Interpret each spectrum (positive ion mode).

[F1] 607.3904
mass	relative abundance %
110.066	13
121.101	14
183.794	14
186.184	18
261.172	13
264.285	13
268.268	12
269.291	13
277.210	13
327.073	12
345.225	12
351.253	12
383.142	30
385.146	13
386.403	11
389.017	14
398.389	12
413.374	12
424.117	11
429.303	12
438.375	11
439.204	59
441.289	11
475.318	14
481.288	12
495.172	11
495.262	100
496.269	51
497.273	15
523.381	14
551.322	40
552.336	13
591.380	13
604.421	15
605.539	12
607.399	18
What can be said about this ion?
Tentative composition C38H56O4P+. This scan alone may not settle the call. Retention time: 689 s.

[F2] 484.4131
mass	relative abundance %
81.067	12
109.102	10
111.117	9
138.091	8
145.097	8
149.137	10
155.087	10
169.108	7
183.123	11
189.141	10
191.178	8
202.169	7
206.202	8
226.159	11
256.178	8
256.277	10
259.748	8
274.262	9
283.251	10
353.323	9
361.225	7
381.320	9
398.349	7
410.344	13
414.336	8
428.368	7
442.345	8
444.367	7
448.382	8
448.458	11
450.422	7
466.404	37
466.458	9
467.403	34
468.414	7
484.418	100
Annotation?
Losses from the precursor: H2O to 466.404. Small ions: 145.097 C6H13N2O2+, 111.117 C8H15+, 109.102 C8H13+. Retention time: 697 s.

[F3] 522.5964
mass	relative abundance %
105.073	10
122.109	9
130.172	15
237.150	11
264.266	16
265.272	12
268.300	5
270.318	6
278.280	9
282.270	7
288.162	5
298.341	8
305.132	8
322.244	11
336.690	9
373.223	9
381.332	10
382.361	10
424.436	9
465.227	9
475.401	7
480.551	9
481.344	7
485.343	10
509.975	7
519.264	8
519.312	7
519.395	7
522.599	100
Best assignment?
Tentative composition C36H76N+. Retention time: 700 s.

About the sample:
Species named by the depositors: Homo sapiens
Mass spectrometer: maXis
Preparation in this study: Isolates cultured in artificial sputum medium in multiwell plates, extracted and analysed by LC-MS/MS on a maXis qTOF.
Medium: artificial sputum medium
Material: culture
Project: CF Strains ASM Media
MassIVE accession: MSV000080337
